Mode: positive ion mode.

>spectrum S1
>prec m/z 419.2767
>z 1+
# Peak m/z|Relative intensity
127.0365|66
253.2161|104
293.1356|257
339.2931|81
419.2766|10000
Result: Tentative composition C23H40NaO5+. Confidence 0.83. Observed at 393 s.
Fragment ions: 127.0365 C4H8NaO3+; 253.2161 C16H29O2+; 293.1356 C14H22NaO5+; 419.2766 precursor

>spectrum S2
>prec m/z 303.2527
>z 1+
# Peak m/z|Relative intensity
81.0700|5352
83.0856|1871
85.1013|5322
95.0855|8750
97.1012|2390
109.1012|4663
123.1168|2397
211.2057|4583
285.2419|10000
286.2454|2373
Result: Likely the lipid MG 14:0 (C17H34O4, [M+H]+). Confidence 0.73. Observed at 394 s.
Fragment ions: 81.0700 C6H9+; 83.0856 C6H11+; 85.1013 C6H13+; 95.0855 C7H11+; 97.1012 C7H13+; 109.1012 C8H13+; 211.2057 C14H27O+ (loss of C3H8O3); 285.2419 C17H33O3+ (loss of H2O)

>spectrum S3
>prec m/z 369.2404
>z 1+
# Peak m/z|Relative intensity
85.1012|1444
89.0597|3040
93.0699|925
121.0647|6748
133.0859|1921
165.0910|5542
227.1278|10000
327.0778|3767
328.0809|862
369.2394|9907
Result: Fragments with one fitting formula: 93.0699 C7H9+, 89.0597 C4H9O2+, 85.1012 C6H13+. Observed at 397 s.

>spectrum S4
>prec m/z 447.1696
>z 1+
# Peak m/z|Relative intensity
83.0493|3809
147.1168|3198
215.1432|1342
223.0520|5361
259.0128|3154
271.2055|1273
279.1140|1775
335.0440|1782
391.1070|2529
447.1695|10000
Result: Tentative composition C20H33O7P2+. Confidence 0.52. Observed at 398 s.
Fragment ions: 83.0493 C5H7O+; 147.1168 C11H15+; 215.1432 C15H19O+; 223.0520 C11H12O3P+; 259.0128 C6H13O7P2+; 271.2055 C19H27O+; 279.1140 C15H20O3P+; 335.0440 C12H17O7P2+; 391.1070 C16H25O7P2+ (loss of C4H8); 447.1695 precursor

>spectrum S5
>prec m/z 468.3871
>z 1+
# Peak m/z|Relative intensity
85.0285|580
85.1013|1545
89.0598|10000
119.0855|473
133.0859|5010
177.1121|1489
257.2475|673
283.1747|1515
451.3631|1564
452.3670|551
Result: Likely formula C24H50O7 ([M+NH4]+, ion C24H54NO7+). Likely class: Organooxygen compounds. Confidence 0.80. Observed at 398 s.
Fragment ions: 85.0285 C4H5O2+; 85.1013 C6H13+; 119.0855 C9H11+; 257.2475 C16H33O2+; 283.1747 C12H27O7+; 451.3631 C24H51O7+ (loss of NH3)
Chance of each structure for C24H50O7 [M+NH4]+: 0.34 Hexaethylene glycol monododecyl ether, CCCCCCCCCCCCOCCOCCOCCOCCOCCOCCO; 0.05 CCCCCCCCCCC(C)OCCOCCOCCOCCOCCOCCO (in silico); 0.61 other

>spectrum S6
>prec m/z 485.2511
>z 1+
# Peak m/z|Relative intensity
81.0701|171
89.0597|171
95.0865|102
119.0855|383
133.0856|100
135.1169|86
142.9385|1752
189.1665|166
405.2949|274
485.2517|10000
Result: Losses from the precursor: SO3 to 405.2949. Fragments with one fitting formula: 119.0855 C9H11+, 95.0865 C7H11+, 89.0597 C4H9O2+, 81.0701 C6H9+. Observed at 398 s.

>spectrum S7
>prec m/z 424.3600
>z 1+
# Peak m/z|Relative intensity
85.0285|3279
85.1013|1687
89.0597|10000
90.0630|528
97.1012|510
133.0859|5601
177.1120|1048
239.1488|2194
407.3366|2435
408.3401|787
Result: [M+NH4]+ of C22H46O6; a weak lead is Laureth-5, CCCCCCCCCCCCOCCOCCOCCOCCOCCO or something close to it. Confidence 0.62. Observed at 400 s.
Fragment ions: 85.0285 C4H5O2+; 85.1013 C6H13+; 97.1012 C7H13+; 239.1488 C10H23O6+; 407.3366 C22H47O6+ (loss of NH3)
Chance of each structure for C22H46O6 [M+NH4]+: 0.62 Laureth-5, CCCCCCCCCCCCOCCOCCOCCOCCOCCO; 0.38 other

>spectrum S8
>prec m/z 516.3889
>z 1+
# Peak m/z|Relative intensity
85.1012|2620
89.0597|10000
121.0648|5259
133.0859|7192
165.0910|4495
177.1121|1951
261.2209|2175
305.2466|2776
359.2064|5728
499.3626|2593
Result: [M+NH4]+ of C28H50O7; a weak lead is CCCCCCCCCCc1ccc(OCCOCCOCCOCCOCCOCCO)cc1 or something close to it. Confidence 0.52. Observed at 400 s.
Fragment ions: 85.1012 C6H13+; 121.0648 C8H9O+; 165.0910 C10H13O2+; 261.2209 C18H29O+; 359.2064 C18H31O7+; 499.3626 C28H51O7+ (loss of NH3)
Chance of each structure for C28H50O7 [M+NH4]+: 0.30 CCCCCCCCCCc1ccc(OCCOCCOCCOCCOCCOCCO)cc1; 0.03 CCCCCCCC(C)(C)c1ccc(OCCOCCOCCOCCOCCOCCO)cc1 (in silico); 0.67 other

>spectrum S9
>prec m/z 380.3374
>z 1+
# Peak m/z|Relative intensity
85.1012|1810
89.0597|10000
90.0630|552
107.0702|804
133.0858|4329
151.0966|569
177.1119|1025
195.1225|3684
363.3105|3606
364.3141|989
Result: [M+NH4]+ of C20H42O5; probably 3,6,9,12-Tetraoxatetracosan-1-ol, CCCCCCCCCCCCOCCOCCOCCOCCO or a near isomer. Likely class: Organooxygen compounds. Confidence 0.71. Observed at 401 s.
Fragment ions: 85.1012 C6H13+; 107.0702 C4H11O3+; 151.0966 C6H15O4+; 195.1225 C8H19O5+; 363.3105 C20H43O5+ (loss of NH3)
Chance of each structure for C20H42O5 [M+NH4]+: 0.71 3,6,9,12-Tetraoxatetracosan-1-ol, CCCCCCCCCCCCOCCOCCOCCOCCO; 0.06 2-[2-[2-[2-(3-methylundecoxy)ethoxy]ethoxy]ethoxy]ethanol, CCCCCCCCC(C)CCOCCOCCOCCOCCO; 0.23 other

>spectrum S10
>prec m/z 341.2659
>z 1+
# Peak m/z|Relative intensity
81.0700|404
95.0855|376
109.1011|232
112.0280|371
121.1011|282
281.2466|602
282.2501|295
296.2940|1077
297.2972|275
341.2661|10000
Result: Ion formula C18H38NaO4+; adduct and structure open. Likely class: Organooxygen compounds. Another ion of the same compound would help confirm this. Confidence 0.97. Observed at 402 s.
Fragment ions: 81.0700 C6H9+; 95.0855 C7H11+; 109.1011 C8H13+; 341.2661 precursor

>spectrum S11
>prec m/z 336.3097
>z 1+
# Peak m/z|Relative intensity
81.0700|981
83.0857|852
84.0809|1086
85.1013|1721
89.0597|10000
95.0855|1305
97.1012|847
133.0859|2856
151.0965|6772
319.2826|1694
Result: [M+NH4]+ of C18H38O4; probably Triethylene Glycol Monododecyl Ether, CCCCCCCCCCCCOCCOCCOCCO or a near isomer. Confidence 0.77. Observed at 402 s.
Fragment ions: 81.0700 C6H9+; 83.0857 C6H11+; 85.1013 C6H13+; 95.0855 C7H11+; 97.1012 C7H13+; 151.0965 C6H15O4+; 319.2826 C18H39O4+ (loss of NH3)
Chance of each structure for C18H38O4 [M+NH4]+: 0.77 Triethylene Glycol Monododecyl Ether, CCCCCCCCCCCCOCCOCCOCCO; 0.03 2-[2-[2-(3-methylundecoxy)ethoxy]ethoxy]ethanol, CCCCCCCCC(C)CCOCCOCCOCCO; 0.20 other

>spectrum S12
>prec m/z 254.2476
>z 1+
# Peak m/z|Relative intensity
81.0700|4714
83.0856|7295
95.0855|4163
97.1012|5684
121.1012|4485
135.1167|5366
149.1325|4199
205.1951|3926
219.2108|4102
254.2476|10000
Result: Likely formula C16H31NO ([M+H]+, ion C16H32NO+). Likely class: Fatty Acyls. Confidence 0.72. Observed at 403 s.
Fragment ions: 81.0700 C6H9+; 83.0856 C6H11+; 95.0855 C7H11+; 97.1012 C7H13+; 205.1951 C15H25+ (loss of CH7NO); 219.2108 C16H27+ (loss of H2O + NH3); 254.2476 precursor

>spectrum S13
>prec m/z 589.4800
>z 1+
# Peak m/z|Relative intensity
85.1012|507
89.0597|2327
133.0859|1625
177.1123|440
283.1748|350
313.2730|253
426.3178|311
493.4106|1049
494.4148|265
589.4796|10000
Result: Tentative composition C35H66NaO5+. Observed at 404 s.
Fragment ions: 85.1012 C6H13+; 313.2730 C19H37O3+; 589.4796 precursor

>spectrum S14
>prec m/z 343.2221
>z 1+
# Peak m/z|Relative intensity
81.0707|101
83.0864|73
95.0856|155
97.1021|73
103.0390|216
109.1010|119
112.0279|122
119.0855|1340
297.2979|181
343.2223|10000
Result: Candidate ion formulas, none certain: C17H31N2O5+ 0.65. If right, neutral C17H30N2O5, [M+H]+. Under C17H31N2O5+: fragment formulas: 119.0855 C9H11+, 109.1010 C8H13+, 103.0390 C4H7O3+, 97.1021 C7H13+, 95.0856 C7H11+, 83.0864 C6H11+, 81.0707 C6H9+. Observed at 404 s.

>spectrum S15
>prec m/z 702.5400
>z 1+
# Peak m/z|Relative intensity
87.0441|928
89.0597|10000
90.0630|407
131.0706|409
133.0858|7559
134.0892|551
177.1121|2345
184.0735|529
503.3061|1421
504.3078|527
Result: Tentative composition C35H76NO12+. Confidence 0.58. Observed at 405 s.
Fragment ions: 87.0441 C4H7O2+; 89.0597 C4H9O2+; 131.0706 C6H11O3+; 133.0858 C6H13O3+; 177.1121 C8H17O4+; 503.3061 C22H47O12+
Chance of each structure for C35H72O12 [M+NH4]+: 0.41 CCCCCCCCCCCCCOCCOCCOCCOCCOCCOCCOCCOCCOCCOCCOCCO; 0.59 other

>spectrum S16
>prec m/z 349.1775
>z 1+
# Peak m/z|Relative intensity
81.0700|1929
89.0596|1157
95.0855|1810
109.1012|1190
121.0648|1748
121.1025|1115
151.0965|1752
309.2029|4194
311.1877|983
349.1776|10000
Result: Tentative composition C18H30KO4+. This spectrum alone may not be enough to confirm it. Confidence 0.52. Observed at 406 s.
Fragment ions: 81.0700 C6H9+; 95.0855 C7H11+; 109.1012 C8H13+; 121.0648 C8H9O+; 151.0965 C6H15O4+; 349.1776 precursor

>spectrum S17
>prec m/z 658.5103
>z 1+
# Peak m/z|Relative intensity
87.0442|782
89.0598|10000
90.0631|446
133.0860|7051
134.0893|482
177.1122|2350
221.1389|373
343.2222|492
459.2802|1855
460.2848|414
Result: Likely formula C33H68O11 ([M+NH4]+, ion C33H72NO11+). Confidence 0.77. Observed at 407 s.
Fragment ions: 87.0442 C4H7O2+; 89.0598 C4H9O2+; 133.0860 C6H13O3+; 177.1122 C8H17O4+; 459.2802 C20H43O11+
Chance of each structure for C33H68O11 [M+NH4]+: 0.23 C13-Alcohol-10-ethoxylate, CCCCCCCCCCCCCOCCOCCOCCOCCOCCOCCOCCOCCOCCOCCO; 0.20 CCCCCCCCCCCC(C)OCCOCCOCCOCCOCCOCCOCCOCCOCCOCCO; 0.05 CC(C)CCCCCCCCCCOCCOCCOCCOCCOCCOCCOCCOCCOCCOCCO; 0.52 other

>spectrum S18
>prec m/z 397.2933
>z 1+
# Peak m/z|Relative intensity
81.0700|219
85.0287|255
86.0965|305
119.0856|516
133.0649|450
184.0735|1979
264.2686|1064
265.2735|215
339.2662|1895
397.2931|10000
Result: Fragments with one fitting formula: 119.0856 C9H11+, 86.0965 C5H12N+, 85.0287 C4H5O2+, 81.0700 C6H9+. Observed at 409 s.

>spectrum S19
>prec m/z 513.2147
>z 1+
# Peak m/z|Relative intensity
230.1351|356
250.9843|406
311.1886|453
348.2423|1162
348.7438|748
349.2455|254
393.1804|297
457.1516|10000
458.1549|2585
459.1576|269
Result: Likely formula C23H40O7P2 ([M+Na]+, ion C23H40NaO7P2+). Another ion of the same compound would help confirm this. Confidence 0.72. Observed at 409 s.
Fragment ions: 250.9843 C5H10NaO6P2+; 457.1516 C19H32NaO7P2+ (loss of C4H8)

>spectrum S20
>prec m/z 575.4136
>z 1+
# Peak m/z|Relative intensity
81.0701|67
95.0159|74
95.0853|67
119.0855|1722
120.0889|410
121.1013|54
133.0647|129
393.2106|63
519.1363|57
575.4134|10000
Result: Likely formula C29H60O9 ([M+Na]+, ion C29H60NaO9+). Another ion of the same compound would help confirm this. Confidence 0.90. Observed at 410 s.
Fragment ions: 119.0855 C9H11+; 133.0647 C9H9O+; 575.4134 precursor

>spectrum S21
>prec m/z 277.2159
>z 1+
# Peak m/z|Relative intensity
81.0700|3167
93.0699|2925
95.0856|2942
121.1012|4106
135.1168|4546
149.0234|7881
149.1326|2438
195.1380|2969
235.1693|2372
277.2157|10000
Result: Ion formula C18H29O2+; adduct and structure open. Confidence 1.00. Observed at 410 s.
Fragment ions: 81.0700 C6H9+; 93.0699 C7H9+; 95.0856 C7H11+; 195.1380 C12H19O2+ (loss of C6H10); 235.1693 C15H23O2+ (loss of C3H6); 277.2157 precursor

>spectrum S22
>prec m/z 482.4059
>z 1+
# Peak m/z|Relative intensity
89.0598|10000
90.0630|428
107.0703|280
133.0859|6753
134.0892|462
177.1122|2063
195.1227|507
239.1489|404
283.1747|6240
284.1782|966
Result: Likely formula C25H52O7 ([M+NH4]+, ion C25H56NO7+). Likely class: Organooxygen compounds. Confidence 0.88. Observed at 412 s.
Fragment ions: 195.1227 C8H19O5+; 239.1489 C10H23O6+; 283.1747 C12H27O7+
Chance of each structure for C25H52O7 [M+NH4]+: 0.27 CCCCCCCCCCCCCOCCOCCOCCOCCOCCOCCO; 0.08 CCCCCCCCCCCC(C)OCCOCCOCCOCCOCCOCCO (in silico); 0.65 other

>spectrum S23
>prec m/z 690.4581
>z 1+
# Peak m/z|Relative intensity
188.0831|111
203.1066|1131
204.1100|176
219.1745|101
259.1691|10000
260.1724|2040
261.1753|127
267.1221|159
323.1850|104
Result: Likely formula C39H60O9 ([M+NH4]+, ion C39H64NO9+). Another ion of the same compound would help confirm this. Confidence 0.88. Observed at 415 s.
Fragment ions: 203.1066 C13H15O2+; 259.1691 C17H23O2+

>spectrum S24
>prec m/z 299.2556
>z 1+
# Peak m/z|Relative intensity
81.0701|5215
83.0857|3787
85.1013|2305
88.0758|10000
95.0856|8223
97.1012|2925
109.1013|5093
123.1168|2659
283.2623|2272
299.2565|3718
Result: Ion formula C18H35O3+; adduct and structure open. Confidence 1.00. Observed at 415 s.
Fragment ions: 81.0701 C6H9+; 83.0857 C6H11+; 85.1013 C6H13+; 95.0856 C7H11+; 97.1012 C7H13+; 109.1013 C8H13+; 299.2565 precursor

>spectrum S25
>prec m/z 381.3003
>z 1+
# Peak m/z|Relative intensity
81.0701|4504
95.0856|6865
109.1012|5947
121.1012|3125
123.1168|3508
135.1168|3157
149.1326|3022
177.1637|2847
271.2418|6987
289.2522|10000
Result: Likely formula C23H40O4 ([M+H]+, ion C23H41O4+). Confidence 0.83. Observed at 416 s.
Fragment ions: 81.0701 C6H9+; 95.0856 C7H11+; 109.1012 C8H13+; 177.1637 C13H21+; 271.2418 C20H31+; 289.2522 C20H33O+ (loss of C3H8O3)

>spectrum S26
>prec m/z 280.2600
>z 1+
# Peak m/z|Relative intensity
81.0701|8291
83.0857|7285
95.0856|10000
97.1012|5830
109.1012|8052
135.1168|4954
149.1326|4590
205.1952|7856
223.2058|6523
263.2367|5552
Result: Unknown. Observed at 416 s.

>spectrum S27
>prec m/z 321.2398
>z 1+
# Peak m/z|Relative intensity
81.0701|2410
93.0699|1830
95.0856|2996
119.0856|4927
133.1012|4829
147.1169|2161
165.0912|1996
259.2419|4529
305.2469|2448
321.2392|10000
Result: Likely formula C18H34O3 ([M+Na]+, ion C18H34NaO3+). Another ion of the same compound would help confirm this. Confidence 0.74. Observed at 417 s.
Fragment ions: 81.0701 C6H9+; 93.0699 C7H9+; 95.0856 C7H11+; 119.0856 C9H11+; 133.1012 C10H13+; 147.1169 C11H15+; 321.2392 precursor

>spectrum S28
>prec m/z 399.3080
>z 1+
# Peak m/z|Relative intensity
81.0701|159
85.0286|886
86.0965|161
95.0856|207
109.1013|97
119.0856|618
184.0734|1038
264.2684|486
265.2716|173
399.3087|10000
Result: Fragments with one fitting formula: 119.0856 C9H11+, 109.1013 C8H13+, 95.0856 C7H11+, 86.0965 C5H12N+, 85.0286 C4H5O2+, 81.0701 C6H9+. Observed at 417 s.

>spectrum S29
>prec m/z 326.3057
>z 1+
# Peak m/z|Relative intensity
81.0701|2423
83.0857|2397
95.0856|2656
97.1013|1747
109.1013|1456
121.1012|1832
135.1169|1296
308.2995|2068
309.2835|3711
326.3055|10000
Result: Ion formula C20H40NO2+; adduct and structure open. Likely class: Organonitrogen compounds. Confidence 1.00. Observed at 418 s.
Fragment ions: 81.0701 C6H9+; 83.0857 C6H11+; 95.0856 C7H11+; 97.1013 C7H13+; 109.1013 C8H13+; 326.3055 precursor

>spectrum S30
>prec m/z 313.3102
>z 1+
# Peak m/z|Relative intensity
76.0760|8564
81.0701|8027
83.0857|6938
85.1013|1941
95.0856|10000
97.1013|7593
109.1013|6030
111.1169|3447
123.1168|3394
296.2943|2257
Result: Likely formula C20H40O2 ([M+H]+, ion C20H41O2+). Confidence 0.81. Observed at 418 s.
Fragment ions: 81.0701 C6H9+; 83.0857 C6H11+; 85.1013 C6H13+; 95.0856 C7H11+; 97.1013 C7H13+; 109.1013 C8H13+; 111.1169 C8H15+

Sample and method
The study covers: Homo sapiens, Propionibacterium acnes
Instrument: Q Exactive
Preparation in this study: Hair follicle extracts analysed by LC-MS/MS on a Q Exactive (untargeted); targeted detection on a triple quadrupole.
Material: hair follicle extract
Project: hair follicles propimycin detection
MassIVE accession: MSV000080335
